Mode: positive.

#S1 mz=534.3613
(57.0704;58) <C4H9+>; (83.0857;98) <C6H11+>; (97.1012;71) <C7H13+>; (111.0805;49) <C7H11O+>; (125.0961;100); (127.1118;62) <C8H15O+>; (129.0911;37) <C7H13O2+>; (175.0968;62) <C8H15O4+>; (189.1122;83) <C9H17O4+>; (201.1484;77) <C11H21O3+>; (213.1123;53) <C11H17O4+>; (227.1279;99) <C12H19O4+>; (245.1382;78) <C12H21O5+>; (355.2120;62); (357.2275;51) <C19H33O6+>; (371.2433;57) <C20H35O6+>; (373.2224;57) <C19H33O7+>; (499.3233;55)
Identity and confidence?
C27H52NO9+; most likely C27H48O9 as [M+NH4]+. No structure assigned. A better scan would help confirm this. (p = 0.83). tR 5.3 min.

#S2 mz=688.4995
(57.0704;32) <C4H9+>; (67.0546;23) <C5H7+>; (71.0859;23) <C5H11+>; (81.0702;28) <C6H9+>; (83.0857;41) <C6H11+>; (95.0856;36) <C7H11+>; (97.1013;58) <C7H13+>; (107.0856;20) <C8H11+>; (109.1014;25) <C8H13+>; (111.0806;19) <C7H11O+>; (125.0962;63); (165.0914;22) <C10H13O2+>; (183.1016;50) <C10H15O3+>; (189.1122;41) <C9H17O4+>; (213.1120;22) <C11H17O4+>; (227.1278;100) <C12H19O4+>; (415.2320;44) <C21H35O8+>; (483.3691;41) <C28H51O6+>
Identity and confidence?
Ion formula probably C37H70NO10+. tR 6.1 min.

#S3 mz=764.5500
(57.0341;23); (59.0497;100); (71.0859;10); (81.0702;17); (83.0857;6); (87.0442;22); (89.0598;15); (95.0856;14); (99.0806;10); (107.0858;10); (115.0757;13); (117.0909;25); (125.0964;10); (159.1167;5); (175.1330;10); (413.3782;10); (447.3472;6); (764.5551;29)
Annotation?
By mass alone: 159.1167 C12H15+, 107.0858 C8H11+, 95.0856 C7H11+, 89.0598 C4H9O2+, 87.0442 C4H7O2+, 83.0857 C6H11+, 81.0702 C6H9+, 71.0859 C5H11+, 59.0497 C3H7O+, 57.0341 C3H5O+. No confident formula. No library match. tR 6.7 min.

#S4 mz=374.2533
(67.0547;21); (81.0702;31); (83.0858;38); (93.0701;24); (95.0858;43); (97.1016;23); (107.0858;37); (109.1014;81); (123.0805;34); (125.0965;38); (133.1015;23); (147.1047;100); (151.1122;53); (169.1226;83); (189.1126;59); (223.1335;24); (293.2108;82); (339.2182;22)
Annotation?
Neutral losses: H2O + NH3 to 339.2182. Tentative formulas, best first: C19H36NO6+, score 0.73. If C19H36NO6+: assigned ions: 339.2182 C19H31O5+, 293.2108 C18H29O3+, 189.1126 C9H17O4+, 169.1226 C10H17O2+, 151.1122 C10H15O+, 109.1014 C8H13+, 107.0858 C8H11+, 97.1016 C7H13+, 95.0858 C7H11+, 93.0701 C7H9+, 83.0858 C6H11+, 81.0702 C6H9+, 67.0547 C5H7+. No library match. tR 4.6 min.

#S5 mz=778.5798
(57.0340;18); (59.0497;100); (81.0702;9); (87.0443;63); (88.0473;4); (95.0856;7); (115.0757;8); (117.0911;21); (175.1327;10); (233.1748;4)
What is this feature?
By mass alone: 115.0757 C6H11O2+, 95.0856 C7H11+, 87.0443 C4H7O2+, 81.0702 C6H9+, 59.0497 C3H7O+, 57.0340 C3H5O+. No confident formula. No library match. tR 7.1 min.

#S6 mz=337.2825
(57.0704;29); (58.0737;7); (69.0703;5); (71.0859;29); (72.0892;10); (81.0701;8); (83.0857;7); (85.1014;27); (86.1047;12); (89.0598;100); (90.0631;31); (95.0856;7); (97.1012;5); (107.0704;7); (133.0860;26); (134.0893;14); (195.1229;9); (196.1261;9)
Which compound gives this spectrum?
By mass alone: 107.0704 C4H11O3+, 97.1012 C7H13+, 95.0856 C7H11+, 89.0598 C4H9O2+, 85.1014 C6H13+, 83.0857 C6H11+, 81.0701 C6H9+, 71.0859 C5H11+, 69.0703 C5H9+, 57.0704 C4H9+. No confident formula. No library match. tR 5.2 min.

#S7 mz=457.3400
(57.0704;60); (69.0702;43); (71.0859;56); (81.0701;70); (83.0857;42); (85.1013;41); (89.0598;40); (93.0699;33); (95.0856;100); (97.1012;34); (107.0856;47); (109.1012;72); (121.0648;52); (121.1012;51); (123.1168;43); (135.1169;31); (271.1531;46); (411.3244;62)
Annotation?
By mass alone: 135.1169 C10H15+, 123.1168 C9H15+, 109.1012 C8H13+, 107.0856 C8H11+, 97.1012 C7H13+, 95.0856 C7H11+, 93.0699 C7H9+, 89.0598 C4H9O2+, 85.1013 C6H13+, 83.0857 C6H11+, 81.0701 C6H9+, 71.0859 C5H11+, 69.0702 C5H9+, 57.0704 C4H9+. No confident formula. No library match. tR 5.6 min.

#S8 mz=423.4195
(55.0547;19) <C4H7+>; (57.0704;51) <C4H9+>; (67.0546;30) <C5H7+>; (69.0702;51) <C5H9+>; (71.0859;45) <C5H11+>; (81.0701;69) <C6H9+>; (83.0857;56) <C6H11+>; (85.1013;25) <C6H13+>; (95.0856;100) <C7H11+>; (97.1012;47) <C7H13+>; (107.0856;26) <C8H11+>; (109.1012;72) <C8H13+>; (111.1168;23) <C8H15+>; (121.1012;41); (123.1169;35) <C9H15+>; (135.1167;27) <C10H15+>; (149.1325;20) <C11H17+>; (423.4197;22) <C28H55O2+ (precursor)>
Which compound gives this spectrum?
C28H55O2+; most likely C28H54O2 as [M+H]+. No structure assigned. (p = 0.88). tR 6.1 min.

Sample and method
Organism: Homo sapiens
Instrument: Q Exactive
Sample metadata: material: vagina; method: C18 positive ESI, Q Exactive; clinical group: healthy; extract: ethanol-water (9:1)
Project: Amerindians UrbanizationGradient
Keywords: feces, urine, skin, urban
Repository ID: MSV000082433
